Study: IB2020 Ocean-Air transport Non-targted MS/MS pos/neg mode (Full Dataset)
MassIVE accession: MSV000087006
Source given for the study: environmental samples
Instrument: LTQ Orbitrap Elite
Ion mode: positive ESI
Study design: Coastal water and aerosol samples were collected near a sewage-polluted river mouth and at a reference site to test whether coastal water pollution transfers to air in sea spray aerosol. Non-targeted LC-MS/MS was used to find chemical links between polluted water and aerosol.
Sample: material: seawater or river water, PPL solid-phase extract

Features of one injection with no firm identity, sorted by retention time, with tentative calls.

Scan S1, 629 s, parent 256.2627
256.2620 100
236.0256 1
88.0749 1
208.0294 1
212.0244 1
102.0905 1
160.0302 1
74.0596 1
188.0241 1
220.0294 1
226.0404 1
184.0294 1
Tentative composition C16H34NO+. A better scan would help confirm this.

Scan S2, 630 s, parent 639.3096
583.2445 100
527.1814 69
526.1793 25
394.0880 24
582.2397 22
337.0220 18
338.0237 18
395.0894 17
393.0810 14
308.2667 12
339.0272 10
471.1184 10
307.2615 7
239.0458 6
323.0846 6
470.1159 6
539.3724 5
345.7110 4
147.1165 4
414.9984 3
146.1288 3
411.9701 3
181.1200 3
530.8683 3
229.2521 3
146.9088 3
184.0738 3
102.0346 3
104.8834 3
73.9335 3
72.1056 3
Tentative composition C33H51O8P2+. The selected precursor is its M+2 isotope peak.

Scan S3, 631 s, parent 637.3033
581.2386 100 C29H43O8P2+ (loss of C4H8)
525.1760 70 C25H35O8P2+
393.0839 48 C15H23O8P2+
337.0215 29 C11H15O8P2+
184.0728 19 C9H12O4+•
469.1120 17
295.1066 7 C15H20O4P+
185.0783 5
451.2034 5
254.3122 5
597.9097 4
75.9660 4
70.9345 4
109.1009 4 C8H13+
460.6805 4
386.1741 4
482.6540 4
148.0720 4
222.7941 4
94.0081 4
198.9754 4
73.9265 4
134.1029 4
219.1728 4
57.0800 4
296.7791 4
108.9034 4
146.8460 4
198.1995 4
56.0766 4
[M+H]+ of C33H50O8P2; best candidate, uncertain: CC(C)(C)c1ccc(OP2(=O)OCC3(CO2)COP(=O)(Oc2ccc(C(C)(C)C)cc2C(C)(C)C)OC3)c(C(C)(C)C)c1. A better scan would help confirm this. (p = 0.60).
Possible structures for C33H50O8P2 [M+H]+ (probability): CC(C)(C)c1ccc(OP2(=O)OCC3(CO2)COP(=O)(Oc2ccc(C(C)(C)C)cc2C(C)(C)C)OC3)c(C(C)(C)C)c1 (0.60); something else (0.40)

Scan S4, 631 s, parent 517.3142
237.1107 100 C13H17O4+
209.1158 38 C12H17O3+
443.2695 14
389.2237 9
293.1689 8
207.1355 8
461.2461 7
233.1508 6
254.9926 6
485.2720 5
173.1310 4 C13H17+
66.0654 4
97.0636 4 C6H9O+
121.1002 4 C9H13+
189.1265 4
219.1732 4
291.7194 4
119.8787 4
62.9049 4
266.1041 4
292.1588 4
The ion is C30H45O7+. A better scan would help confirm this. (p = 0.96)

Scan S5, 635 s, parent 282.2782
282.2773 100 C18H36NO+ precursor
247.2408 36 C18H31+ (loss of H2O + NH3)
265.2512 28 C18H33O+ (loss of NH3)
97.1005 17 C7H13+
135.1161 14 C10H15+
149.1317 13 C11H17+
83.0848 12 C6H11+
114.0907 12 C6H12NO+
111.1160 11 C8H15+
95.0849 10 C7H11+
121.1007 10 C9H13+
128.1062 9 C7H14NO+
142.1217 8 C8H16NO+
100.0750 8 C5H10NO+
69.0693 7 C5H9+
163.1472 7
156.1372 6 C9H18NO+
81.0693 6 C6H9+
177.1624 6
125.0956 6 C8H13O+
109.1007 6 C8H13+
123.1162 5 C9H15+
191.1781 5
111.0798 5 C7H11O+
139.1108 5 C9H15O+
71.0853 4 C5H11+
151.1475 4 C11H19+
97.0642 4 C6H9O+
125.1320 4 C9H17+
198.1838 4 C12H24NO+ (loss of C6H12)
170.1529 4 C10H20NO+
137.1316 4 C10H17+
184.1693 4 C11H22NO+ (loss of C7H14)
107.0851 4 C8H11+
250.1071 4
212.2006 3
A weak lead: FA 18:1 amide, C18H35NO, [M+H]+. (p = 0.53)

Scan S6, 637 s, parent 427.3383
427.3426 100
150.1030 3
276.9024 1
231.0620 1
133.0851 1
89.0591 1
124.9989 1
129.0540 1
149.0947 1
By mass alone: 149.0947 C10H13O+, 133.0851 C6H13O3+, 129.0540 C6H9O3+, 89.0591 C4H9O2+. Commonly read as 133.0851 (polyethylene glycol unit), 89.0591 (polyethylene glycol unit), though other structures fit.

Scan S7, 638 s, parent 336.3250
319.2979 100 C22H39O+ (loss of NH3)
336.3244 67 C22H42NO+ precursor
301.2874 63 C22H37+ (loss of H2O + NH3)
95.0848 24 C7H11+
109.1004 21 C8H13+
97.1005 18 C7H13+
123.1161 17 C9H15+
81.0693 16 C6H9+
83.0849 15 C6H11+
135.1161 13 C10H15+
121.1004 13 C9H13+
137.1317 12 C10H17+
114.0906 11 C6H12NO+
111.1161 11 C8H15+
161.1316 10 C12H17+
128.1062 10 C7H14NO+
147.1161 10 C11H15+
149.1316 10 C11H17+
133.1005 9 C10H13+
175.1470 9 C13H19+
142.1219 8 C8H16NO+
189.1628 7
69.0693 7 C5H9+
221.2251 7 C16H29+
163.1471 7 C12H19+
235.2404 7 C17H31+
151.1473 7 C11H19+
170.1528 6 C10H20NO+
205.1939 6 C15H25+
240.2315 6 C15H30NO+ (loss of C7H12)
100.0749 6 C5H10NO+
156.1373 6 C9H18NO+
107.0848 6 C8H11+
219.2093 6 C16H27+
119.0849 5 C9H11+
165.1630 5 C12H21+
A weak lead: FA 22:2 amide, C22H41NO, [M+H]+. (p = 0.63)

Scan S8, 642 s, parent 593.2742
593.2714 100 C35H37N4O5+ precursor
533.2508 16 C33H33N4O3+ (loss of C2H4O2)
334.2389 7 C23H30N2+•
335.2415 5
534.2535 4
352.2497 4
353.2529 3
124.0049 2
565.2711 1
557.4346 1
460.2188 1 C27H30N3O4+
564.2273 1
473.2279 1
109.1003 1 C8H13+
465.2909 1
95.0845 1
123.1159 1
81.0691 1
Tentative composition C35H37N4O5+. This ion alone may not settle the call. (p = 0.83)

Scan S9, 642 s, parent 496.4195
89.0590 100
133.0851 92
283.1736 24 C12H27O7+
177.1111 21
85.1004 13 C6H13+
71.0849 13 C5H11+
107.0694 9 C4H11O3+
239.1475 7 C10H23O6+
195.1215 7 C8H19O5+
130.0854 5
57.0700 5 C4H9+
184.0722 5
151.0957 4
97.1008 4
117.0906 3
111.1163 3
83.0851 2
73.0645 2
99.1165 2
285.2789 2
104.1065 2
87.0437 2
Likely formula C26H54O7 ([M+NH4]+, ion C26H58NO7+). (p = 0.88).
Possible structures for C26H54O7 [M+NH4]+ (probability): 3,6,9,12,15,18-Hexaoxadotriacontan-1-ol, CCCCCCCCCCCCCCOCCOCCOCCOCCOCCOCCO (0.30); CCCCCCCCCCCCC(C)OCCOCCOCCOCCOCCOCCO (in silico) (0.07); something else (0.63)

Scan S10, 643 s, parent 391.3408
89.0590 100
133.0851 57
71.0849 22 C5H11+
195.1216 21 C8H19O5+
85.1005 18 C6H13+
107.0695 13 C4H11O3+
151.0956 11 C6H15O4+
57.0694 10 C4H9+
177.1111 8
130.0855 5
97.1005 3
90.0623 3
134.0883 3
83.0849 3
69.0694 3
111.1160 3
73.0642 2
[M+H]+ of C22H46O5; a weak lead is 2-[2-[2-(2-tetradecoxyethoxy)ethoxy]ethoxy]ethanol, CCCCCCCCCCCCCCOCCOCCOCCOCCO or something close to it. Likely class: Organooxygen compounds. (p = 0.64).
Possible structures for C22H46O5 [M+H]+ (probability): 2-[2-[2-(2-tetradecoxyethoxy)ethoxy]ethoxy]ethanol, CCCCCCCCCCCCCCOCCOCCOCCOCCO (0.64); something else (0.36)

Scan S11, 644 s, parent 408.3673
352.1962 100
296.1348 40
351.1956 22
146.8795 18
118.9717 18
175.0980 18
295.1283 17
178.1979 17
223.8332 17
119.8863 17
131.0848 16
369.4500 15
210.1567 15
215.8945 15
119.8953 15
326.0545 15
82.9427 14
The ion is C22H50NO5+. A better scan would help confirm this.

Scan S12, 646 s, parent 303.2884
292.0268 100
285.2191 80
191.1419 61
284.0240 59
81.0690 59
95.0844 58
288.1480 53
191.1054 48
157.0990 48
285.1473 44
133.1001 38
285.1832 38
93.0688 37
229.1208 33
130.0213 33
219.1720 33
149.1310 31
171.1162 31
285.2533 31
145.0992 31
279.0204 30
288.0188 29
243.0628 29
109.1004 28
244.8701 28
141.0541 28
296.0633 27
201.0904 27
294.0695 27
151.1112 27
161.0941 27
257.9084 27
The ion is C18H39O3+. A better scan would help confirm this.

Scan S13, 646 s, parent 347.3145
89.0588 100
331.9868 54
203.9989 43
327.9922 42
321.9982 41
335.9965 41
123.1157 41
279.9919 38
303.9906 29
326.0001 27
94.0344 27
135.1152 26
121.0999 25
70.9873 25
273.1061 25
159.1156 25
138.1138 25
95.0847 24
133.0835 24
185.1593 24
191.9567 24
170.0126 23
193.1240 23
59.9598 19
The ion is C20H43O4+. A better scan would help confirm this.

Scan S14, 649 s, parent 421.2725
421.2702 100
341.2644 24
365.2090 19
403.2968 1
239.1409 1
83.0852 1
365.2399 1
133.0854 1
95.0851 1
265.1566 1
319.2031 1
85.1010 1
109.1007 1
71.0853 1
Tentative composition C28H37O3+. A better scan would help confirm this.

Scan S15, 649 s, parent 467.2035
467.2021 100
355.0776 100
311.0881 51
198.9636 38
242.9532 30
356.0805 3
Tentative formulas, best first: C19H35N2O9S+ (score 0.27, explains 86%).

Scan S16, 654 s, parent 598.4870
89.0589 100
133.0850 77
177.1109 21
85.1002 21 C6H13+
71.0848 14 C5H11+
87.0431 10 C4H7O2+
57.0696 9 C4H9+
227.1981 9 C14H27O2+
97.0997 6 C7H13+
83.0849 6 C6H11+
73.0642 6 C4H9O+
255.7370 4
101.9966 4
369.2957 4
483.0399 4
122.0401 4
141.8261 4
567.7409 4
107.0684 4
461.0758 4
56.0514 3
117.9952 3
390.7866 3
186.0009 3
96.9110 3
71.0446 3
111.1151 3
[M+NH4]+ of C31H64O9; a weak lead is CCCCCCCCCCCCCCCOCCOCCOCCOCCOCCOCCOCCOCCO or something close to it. (p = 0.62).
Possible structures for C31H64O9 [M+NH4]+ (probability): CCCCCCCCCCCCCCCOCCOCCOCCOCCOCCOCCOCCOCCO (0.62); something else (0.38)
